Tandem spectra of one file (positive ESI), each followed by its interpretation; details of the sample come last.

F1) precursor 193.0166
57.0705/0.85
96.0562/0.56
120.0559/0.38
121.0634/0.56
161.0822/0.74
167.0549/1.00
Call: Likely siloxane background ion. A better scan would help confirm this. (p = 0.93). It comes off at 15.4 min.

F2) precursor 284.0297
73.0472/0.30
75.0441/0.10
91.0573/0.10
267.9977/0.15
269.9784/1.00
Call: Likely inorganic or metal-containing ion. A better scan would help confirm this. (p = 0.78). It comes off at 15.4 min.

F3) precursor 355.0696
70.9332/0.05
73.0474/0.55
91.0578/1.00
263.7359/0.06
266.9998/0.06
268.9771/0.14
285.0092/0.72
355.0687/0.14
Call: Likely siloxane background ion. (p = 0.95). It comes off at 15.4 min.

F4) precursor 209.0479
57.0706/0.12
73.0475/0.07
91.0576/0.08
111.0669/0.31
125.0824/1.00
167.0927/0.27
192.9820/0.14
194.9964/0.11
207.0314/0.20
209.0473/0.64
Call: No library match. No confident formula. By mass alone: 111.0669 C4H7N4+. It comes off at 15.5 min.

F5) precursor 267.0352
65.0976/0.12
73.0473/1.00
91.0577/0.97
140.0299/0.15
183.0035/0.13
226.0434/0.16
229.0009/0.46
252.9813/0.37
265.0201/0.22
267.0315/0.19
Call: Likely iron adduct ion: FeC8H19O4S+. A better scan would help confirm this. (p = 0.83). It comes off at 15.5 min.

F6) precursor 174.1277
57.0341/0.06
88.0220/0.27
118.0652/0.08 [C8H8N+]
132.0809/0.24 [C9H10N+]
145.0887/0.10 [C10H11N+•]
159.1042/0.08 [C11H13N+•]
167.0549/0.07
174.1277/1.00 [C12H16N+ (precursor)]
Call: Likely 2,2,4-Trimethyl-1,2-dihydroquinoline, CC1=CC(C)(C)Nc2ccccc21 (C12H15N, [M+H]+). (p = 0.71). It comes off at 15.5 min.
Structure candidates for C12H15N [M+H]+, most likely first: 2,2,4-Trimethyl-1,2-dihydroquinoline, CC1=CC(C)(C)Nc2ccccc21, p=71% | none of these, p=29%

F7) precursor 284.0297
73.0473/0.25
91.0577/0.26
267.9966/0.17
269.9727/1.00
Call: Likely inorganic or metal-containing ion. A better scan would help confirm this. (p = 0.78). It comes off at 15.5 min.

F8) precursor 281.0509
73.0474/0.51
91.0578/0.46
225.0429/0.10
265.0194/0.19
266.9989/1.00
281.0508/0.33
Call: Likely siloxane background ion. (p = 0.95). It comes off at 15.5 min.

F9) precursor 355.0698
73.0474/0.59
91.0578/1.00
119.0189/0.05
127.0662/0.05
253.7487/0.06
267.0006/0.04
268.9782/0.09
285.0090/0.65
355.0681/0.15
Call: Likely siloxane background ion. (p = 0.95). It comes off at 15.5 min.

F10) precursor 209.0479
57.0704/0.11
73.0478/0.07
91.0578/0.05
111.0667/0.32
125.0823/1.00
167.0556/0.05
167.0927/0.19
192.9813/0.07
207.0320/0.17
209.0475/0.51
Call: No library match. No confident formula. By mass alone: 111.0667 C4H7N4+, 57.0704 C4H9+. It comes off at 15.5 min.

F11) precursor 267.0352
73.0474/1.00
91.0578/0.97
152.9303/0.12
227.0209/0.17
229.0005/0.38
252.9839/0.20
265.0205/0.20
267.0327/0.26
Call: Likely iron adduct ion: FeC8H19O4S+. A better scan would help confirm this. (p = 0.83). It comes off at 15.5 min.

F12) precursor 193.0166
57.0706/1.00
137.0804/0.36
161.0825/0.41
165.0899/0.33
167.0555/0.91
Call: Likely siloxane background ion. A better scan would help confirm this. (p = 0.93). It comes off at 15.6 min.

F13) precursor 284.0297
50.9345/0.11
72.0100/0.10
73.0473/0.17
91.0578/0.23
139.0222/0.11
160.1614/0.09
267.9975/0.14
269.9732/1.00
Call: Likely inorganic or metal-containing ion. A better scan would help confirm this. (p = 0.78). It comes off at 15.6 min.

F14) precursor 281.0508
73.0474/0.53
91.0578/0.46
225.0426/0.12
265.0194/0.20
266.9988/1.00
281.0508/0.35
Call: Likely siloxane background ion. (p = 0.95). It comes off at 15.6 min.

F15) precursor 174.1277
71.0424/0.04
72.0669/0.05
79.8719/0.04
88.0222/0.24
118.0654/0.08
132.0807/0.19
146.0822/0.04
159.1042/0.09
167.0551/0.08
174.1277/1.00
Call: Composition C12H16N+; not identified further. A better scan would help confirm this. It comes off at 15.6 min.

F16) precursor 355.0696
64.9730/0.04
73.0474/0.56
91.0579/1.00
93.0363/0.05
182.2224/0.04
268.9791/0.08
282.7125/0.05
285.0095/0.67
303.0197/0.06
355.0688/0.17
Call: Likely siloxane background ion. (p = 0.95). It comes off at 15.6 min.

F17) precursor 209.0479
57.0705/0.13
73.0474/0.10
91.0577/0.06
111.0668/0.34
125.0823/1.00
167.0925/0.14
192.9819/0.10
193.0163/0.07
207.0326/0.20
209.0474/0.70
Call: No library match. No confident formula. By mass alone: 111.0668 C4H7N4+, 57.0705 C4H9+. It comes off at 15.6 min.

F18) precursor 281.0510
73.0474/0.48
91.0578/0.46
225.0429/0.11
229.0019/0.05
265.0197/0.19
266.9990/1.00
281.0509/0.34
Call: Likely siloxane background ion. (p = 0.95). It comes off at 15.7 min.

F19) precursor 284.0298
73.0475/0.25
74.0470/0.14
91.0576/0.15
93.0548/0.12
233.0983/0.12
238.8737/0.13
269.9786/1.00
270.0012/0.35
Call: Likely inorganic or metal-containing ion. A better scan would help confirm this. (p = 0.78). It comes off at 15.7 min.

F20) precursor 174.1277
57.0344/0.06
88.0219/0.24
118.0655/0.06 [C8H8N+]
132.0806/0.25 [C9H10N+]
145.0893/0.06 [C10H11N+•]
159.1042/0.08 [C11H13N+•]
167.0555/0.06
174.1277/1.00 [C12H16N+ (precursor)]
Call: Likely 2,2,4-Trimethyl-1,2-dihydroquinoline, CC1=CC(C)(C)Nc2ccccc21 (C12H15N, [M+H]+). (p = 0.71). It comes off at 15.7 min.
Structure candidates for C12H15N [M+H]+, most likely first: 2,2,4-Trimethyl-1,2-dihydroquinoline, CC1=CC(C)(C)Nc2ccccc21, p=71% | none of these, p=29%

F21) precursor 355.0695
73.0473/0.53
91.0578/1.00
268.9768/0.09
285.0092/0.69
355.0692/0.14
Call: Likely siloxane background ion. (p = 0.95). It comes off at 15.7 min.

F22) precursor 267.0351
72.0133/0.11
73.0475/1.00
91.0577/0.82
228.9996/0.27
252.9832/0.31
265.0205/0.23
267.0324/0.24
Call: Likely iron adduct ion: FeC8H19O4S+. A better scan would help confirm this. (p = 0.83). It comes off at 15.7 min.

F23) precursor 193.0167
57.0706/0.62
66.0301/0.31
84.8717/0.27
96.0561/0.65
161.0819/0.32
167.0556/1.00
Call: Likely magnesium adduct ion: MgC8H9O2S+. A better scan would help confirm this. (p = 0.92). It comes off at 15.8 min.

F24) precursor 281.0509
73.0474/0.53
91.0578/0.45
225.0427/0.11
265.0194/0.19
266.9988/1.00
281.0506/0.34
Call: Likely siloxane background ion. (p = 0.95). It comes off at 15.8 min.

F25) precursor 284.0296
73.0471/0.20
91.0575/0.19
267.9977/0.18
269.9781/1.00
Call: Likely inorganic or metal-containing ion. A better scan would help confirm this. (p = 0.75). It comes off at 15.8 min.

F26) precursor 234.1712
57.0706/0.28 [C4H9+]
95.0606/0.14 [C5H7N2+]
120.0552/0.08 [C6H6N3+]
137.0823/0.74 [C6H9N4+]
161.0823/1.00 [C8H9N4+]
178.1089/0.33 [C8H12N5+]
193.1461/0.08 [C10H17N4+]
211.0264/0.25
227.0217/0.42
234.1702/0.15 [C12H20N5+ (precursor)]
Call: Ion C12H20N5+, likely [M+H]+ of C12H19N5; structure open. (p = 0.75). It comes off at 15.8 min.

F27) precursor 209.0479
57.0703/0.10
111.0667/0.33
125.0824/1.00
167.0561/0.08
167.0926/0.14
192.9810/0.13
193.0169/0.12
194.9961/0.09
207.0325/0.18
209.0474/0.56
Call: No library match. No confident formula. By mass alone: 111.0667 C4H7N4+, 57.0703 C4H9+. It comes off at 15.8 min.

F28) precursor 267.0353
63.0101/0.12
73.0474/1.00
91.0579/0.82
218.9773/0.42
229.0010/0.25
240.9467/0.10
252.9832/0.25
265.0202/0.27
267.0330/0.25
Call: Likely iron adduct ion: FeC8H19O4S+. A better scan would help confirm this. (p = 0.83). It comes off at 15.8 min.

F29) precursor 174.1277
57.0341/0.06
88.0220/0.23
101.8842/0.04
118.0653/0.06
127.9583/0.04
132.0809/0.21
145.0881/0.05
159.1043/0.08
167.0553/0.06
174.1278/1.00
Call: Composition C12H16N+; not identified further. A better scan would help confirm this. It comes off at 15.8 min.

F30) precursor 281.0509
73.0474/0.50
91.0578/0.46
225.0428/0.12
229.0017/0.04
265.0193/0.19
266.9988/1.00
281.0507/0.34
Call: Likely siloxane background ion. (p = 0.95). It comes off at 15.8 min.

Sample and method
Source given for the study: environmental samples
Instrument: Q Exactive
Sample metadata: method: LC-MS/MS positive mode, Q Exactive; setting: CTD cast seawater; material: seawater dissolved organic matter (PPL extract)
Data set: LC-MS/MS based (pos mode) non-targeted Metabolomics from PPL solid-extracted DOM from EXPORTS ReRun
Keywords: dom, EXPORTS, Marine Metabolomics
